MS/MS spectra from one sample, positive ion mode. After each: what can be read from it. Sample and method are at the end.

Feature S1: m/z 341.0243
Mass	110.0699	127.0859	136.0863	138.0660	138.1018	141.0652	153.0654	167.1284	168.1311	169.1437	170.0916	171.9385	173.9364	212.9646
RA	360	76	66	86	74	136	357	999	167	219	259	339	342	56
The ion is C12H14BrN4O3+. A better scan would help confirm this. Retention 330 s.

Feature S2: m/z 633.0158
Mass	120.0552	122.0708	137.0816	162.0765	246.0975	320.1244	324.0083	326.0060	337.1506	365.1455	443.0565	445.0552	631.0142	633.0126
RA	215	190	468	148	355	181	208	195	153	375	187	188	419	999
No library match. No confident formula. Small ions: 122.0708 C6H8N3+, 120.0552 C6H6N3+. Retention 331 s.

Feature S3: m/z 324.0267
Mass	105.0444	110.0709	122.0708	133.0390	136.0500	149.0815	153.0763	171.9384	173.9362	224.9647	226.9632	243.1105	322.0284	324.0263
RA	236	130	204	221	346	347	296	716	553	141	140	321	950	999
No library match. No confident formula. Small ions: 122.0708 C6H8N3+, 110.0709 C5H8N3+, 105.0444 C6H5N2+. Retention 331 s.

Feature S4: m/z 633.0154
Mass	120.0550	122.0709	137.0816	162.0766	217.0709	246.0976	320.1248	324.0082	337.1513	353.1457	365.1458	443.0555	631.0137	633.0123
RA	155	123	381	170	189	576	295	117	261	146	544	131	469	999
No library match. No confident formula. Small ions: 122.0709 C6H8N3+, 120.0550 C6H6N3+. Retention 332 s.

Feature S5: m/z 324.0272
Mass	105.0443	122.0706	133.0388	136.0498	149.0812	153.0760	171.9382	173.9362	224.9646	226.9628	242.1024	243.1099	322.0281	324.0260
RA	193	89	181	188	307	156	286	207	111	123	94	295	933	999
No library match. No confident formula. Small ions: 122.0706 C6H8N3+, 105.0443 C6H5N2+. Retention 333 s.

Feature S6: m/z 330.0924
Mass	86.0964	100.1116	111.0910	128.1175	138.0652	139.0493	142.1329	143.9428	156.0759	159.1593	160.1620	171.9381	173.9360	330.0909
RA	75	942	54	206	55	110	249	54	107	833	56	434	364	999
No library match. No confident formula. Small ions: 128.1175 C6H14N3+, 111.0910 C6H11N2+, 100.1116 C6H14N+, 86.0964 C5H12N+. Retention 333 s.

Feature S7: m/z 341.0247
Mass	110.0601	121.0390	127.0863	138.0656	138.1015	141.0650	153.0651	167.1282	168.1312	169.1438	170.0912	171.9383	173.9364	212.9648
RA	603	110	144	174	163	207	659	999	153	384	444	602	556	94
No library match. No confident formula. Small ions: 138.0656 C6H8N3O+. Retention 334 s.

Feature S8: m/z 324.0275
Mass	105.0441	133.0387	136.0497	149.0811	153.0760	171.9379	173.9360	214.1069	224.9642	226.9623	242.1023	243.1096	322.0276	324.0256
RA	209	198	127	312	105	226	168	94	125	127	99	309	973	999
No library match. No confident formula. Small ions: 105.0441 C6H5N2+. Retention 335 s.

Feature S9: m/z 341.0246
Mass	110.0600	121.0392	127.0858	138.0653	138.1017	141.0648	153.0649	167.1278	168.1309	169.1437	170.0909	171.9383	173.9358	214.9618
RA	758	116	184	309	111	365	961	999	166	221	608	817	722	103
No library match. No confident formula. Retention 335 s.

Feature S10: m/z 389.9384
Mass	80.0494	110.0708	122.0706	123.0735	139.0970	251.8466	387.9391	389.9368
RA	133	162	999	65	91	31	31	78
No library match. No confident formula. Small ions: 122.0706 C6H8N3+, 110.0708 C5H8N3+, 80.0494 C5H6N+. Possible markers: 110.0708 (histidine immonium). Retention 336 s.

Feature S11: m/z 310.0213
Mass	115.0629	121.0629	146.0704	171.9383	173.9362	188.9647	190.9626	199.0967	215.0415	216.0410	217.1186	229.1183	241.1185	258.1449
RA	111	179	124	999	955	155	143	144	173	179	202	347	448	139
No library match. No confident formula. Retention 337 s.

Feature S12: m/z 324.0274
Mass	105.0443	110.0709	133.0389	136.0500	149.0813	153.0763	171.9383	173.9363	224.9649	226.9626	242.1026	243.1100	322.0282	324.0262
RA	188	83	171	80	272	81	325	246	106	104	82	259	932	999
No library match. No confident formula. Small ions: 110.0709 C5H8N3+, 105.0443 C6H5N2+. Retention 337 s.

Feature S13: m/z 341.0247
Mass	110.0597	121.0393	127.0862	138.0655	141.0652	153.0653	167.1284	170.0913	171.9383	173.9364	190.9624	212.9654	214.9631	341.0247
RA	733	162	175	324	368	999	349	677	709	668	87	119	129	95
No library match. No confident formula. Retention 337 s.

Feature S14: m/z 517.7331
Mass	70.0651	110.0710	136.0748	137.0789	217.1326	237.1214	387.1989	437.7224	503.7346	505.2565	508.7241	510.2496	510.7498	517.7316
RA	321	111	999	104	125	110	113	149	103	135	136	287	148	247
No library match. No confident formula. Small ions: 110.0710 C5H8N3+, 70.0651 C4H8N+. Possible markers: 70.0651 (proline immonium). Retention 337 s.

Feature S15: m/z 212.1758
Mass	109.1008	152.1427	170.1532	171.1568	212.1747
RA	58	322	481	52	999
C11H22N3O+; most likely C11H21N3O as [M+H]+. No structure assigned. Confidence 0.82. Retention 337 s.
Peak assignments: 212.1747 C11H22N3O+ precursor; 170.1532 C10H20NO+ loss of CH2N2; 152.1427 C10H18N+ loss of CH4N2O; 109.1008 C8H13+ loss of C3H9N3O

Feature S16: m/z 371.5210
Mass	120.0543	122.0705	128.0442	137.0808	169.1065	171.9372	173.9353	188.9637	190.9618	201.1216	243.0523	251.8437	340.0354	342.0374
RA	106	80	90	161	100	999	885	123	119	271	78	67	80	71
Likely inorganic or metal-containing ion. Confidence 0.80. Retention 341 s.

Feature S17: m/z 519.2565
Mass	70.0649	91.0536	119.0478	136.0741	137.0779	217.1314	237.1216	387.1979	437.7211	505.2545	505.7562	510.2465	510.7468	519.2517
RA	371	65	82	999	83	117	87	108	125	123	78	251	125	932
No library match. No confident formula. Small ions: 91.0536 C7H7+, 70.0649 C4H8N+. Possible markers: 70.0649 (proline immonium). Retention 342 s.

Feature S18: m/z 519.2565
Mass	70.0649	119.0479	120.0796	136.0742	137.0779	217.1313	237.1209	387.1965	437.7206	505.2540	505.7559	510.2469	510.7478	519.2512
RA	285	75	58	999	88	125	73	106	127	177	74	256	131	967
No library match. No confident formula. Small ions: 70.0649 C4H8N+. Possible markers: 70.0649 (proline immonium). Retention 343 s.

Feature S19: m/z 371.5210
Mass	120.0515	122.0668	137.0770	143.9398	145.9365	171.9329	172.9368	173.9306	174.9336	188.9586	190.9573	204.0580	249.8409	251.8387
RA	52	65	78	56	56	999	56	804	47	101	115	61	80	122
Likely inorganic or metal-containing ion. Confidence 0.80. Retention 361 s.

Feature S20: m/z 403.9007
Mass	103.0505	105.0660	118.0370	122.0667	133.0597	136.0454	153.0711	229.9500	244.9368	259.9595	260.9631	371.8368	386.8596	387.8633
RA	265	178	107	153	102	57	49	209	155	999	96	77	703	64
Likely inorganic or metal-containing ion. A better scan would help confirm this. Confidence 0.64. Retention 362 s.

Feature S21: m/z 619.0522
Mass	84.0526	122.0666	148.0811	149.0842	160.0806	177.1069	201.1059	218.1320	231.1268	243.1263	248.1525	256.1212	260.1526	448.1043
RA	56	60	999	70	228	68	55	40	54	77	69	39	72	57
C22H25Br2N10O2+; most likely C22H24Br2N10O2 as [M+H]+. No structure assigned. A better scan would help confirm this. Confidence 0.90. Retention 363 s.
Possible structures for C22H24Br2N10O2 [M+H]+ (probability): Sceptrin, N=c1[nH]cc(C2C(CNC(=O)c3cc(Br)c[nH]3)C(CNC(=O)c3cc(Br)c[nH]3)C2c2c[nH]c(=N)[nH]2)[nH]1 32%; Ageliferin, Nc1nc(C2c3[nH]c(N)nc3CC(CNC(=O)c3cc(Br)c[nH]3)C2CNC(=O)c2cc(Br)c[nH]2)c[nH]1 22%; Nc1ncc(C(CCNC(=O)c2cc(Br)c[nH]2)c2[nH]c(N)nc2C=CCNC(=O)c2cc(Br)c[nH]2)[nH]1 7%; not listed 39%

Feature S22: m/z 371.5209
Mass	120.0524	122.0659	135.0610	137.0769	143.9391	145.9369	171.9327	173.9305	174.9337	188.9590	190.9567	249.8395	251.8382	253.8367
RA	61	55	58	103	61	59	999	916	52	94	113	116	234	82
Likely inorganic or metal-containing ion. Confidence 0.80. Retention 363 s.

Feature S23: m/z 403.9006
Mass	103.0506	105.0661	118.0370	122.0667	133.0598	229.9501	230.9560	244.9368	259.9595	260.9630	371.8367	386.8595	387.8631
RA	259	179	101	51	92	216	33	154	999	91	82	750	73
Likely inorganic or metal-containing ion. A better scan would help confirm this. Confidence 0.71. Retention 364 s.

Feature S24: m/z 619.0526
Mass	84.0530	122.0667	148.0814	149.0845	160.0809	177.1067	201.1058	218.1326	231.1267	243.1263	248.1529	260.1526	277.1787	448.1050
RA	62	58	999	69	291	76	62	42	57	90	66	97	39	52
C22H25Br2N10O2+; most likely C22H24Br2N10O2 as [M+H]+. No structure assigned. A better scan would help confirm this. Confidence 0.85. Retention 366 s.
Possible structures for C22H24Br2N10O2 [M+H]+ (probability): Sceptrin, N=c1[nH]cc(C2C(CNC(=O)c3cc(Br)c[nH]3)C(CNC(=O)c3cc(Br)c[nH]3)C2c2c[nH]c(=N)[nH]2)[nH]1 32%; Ageliferin, Nc1nc(C2c3[nH]c(N)nc3CC(CNC(=O)c3cc(Br)c[nH]3)C2CNC(=O)c2cc(Br)c[nH]2)c[nH]1 22%; Nc1ncc(C(CCNC(=O)c2cc(Br)c[nH]2)c2[nH]c(N)nc2C=CCNC(=O)c2cc(Br)c[nH]2)[nH]1 7%; not listed 39%

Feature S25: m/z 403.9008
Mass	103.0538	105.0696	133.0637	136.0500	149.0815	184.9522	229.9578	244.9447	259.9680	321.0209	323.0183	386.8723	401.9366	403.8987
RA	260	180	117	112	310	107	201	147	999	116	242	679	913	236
Likely inorganic or metal-containing ion. A better scan would help confirm this. Confidence 0.73. Retention 372 s.

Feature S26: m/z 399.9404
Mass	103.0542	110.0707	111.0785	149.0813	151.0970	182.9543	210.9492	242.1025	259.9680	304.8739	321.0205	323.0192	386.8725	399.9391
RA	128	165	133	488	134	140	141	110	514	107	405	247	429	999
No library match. No confident formula. Small ions: 110.0707 C5H8N3+, 103.0542 C8H7+. Possible markers: 110.0707 (histidine immonium). Retention 373 s.

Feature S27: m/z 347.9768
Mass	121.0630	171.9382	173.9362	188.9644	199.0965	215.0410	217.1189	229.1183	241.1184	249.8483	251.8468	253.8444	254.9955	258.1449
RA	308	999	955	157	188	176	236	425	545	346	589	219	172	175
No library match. No confident formula. Retention 373 s.

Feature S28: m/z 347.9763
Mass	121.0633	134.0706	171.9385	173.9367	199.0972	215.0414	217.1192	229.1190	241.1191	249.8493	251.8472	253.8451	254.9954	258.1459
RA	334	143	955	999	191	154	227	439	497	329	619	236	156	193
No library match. No confident formula. Small ions: 134.0706 C7H8N3+. Retention 375 s.

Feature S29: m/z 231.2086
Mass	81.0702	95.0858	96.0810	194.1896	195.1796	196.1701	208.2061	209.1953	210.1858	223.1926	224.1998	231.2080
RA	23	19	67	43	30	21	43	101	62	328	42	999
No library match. No confident formula. Small ions: 95.0858 C7H11+, 81.0702 C6H9+. Retention 376 s.

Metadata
Organism or sample type: Axinella (sponge)
Study design: Marine sponges of many genera from several tropical locations were profiled by LC-MS/MS to study bromotyrosine alkaloids and their link to the microbiome. The design is observational, comparing sponge genera, with technical replicate injections per specimen.
Preparation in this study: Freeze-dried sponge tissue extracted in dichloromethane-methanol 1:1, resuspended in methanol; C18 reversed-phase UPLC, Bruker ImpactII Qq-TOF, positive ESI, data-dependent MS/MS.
Material: frozen sponge tissue
Method: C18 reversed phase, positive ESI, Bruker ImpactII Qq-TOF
Extract: dichloromethane-methanol (1:1)
Setting: Solomon Islands
Title: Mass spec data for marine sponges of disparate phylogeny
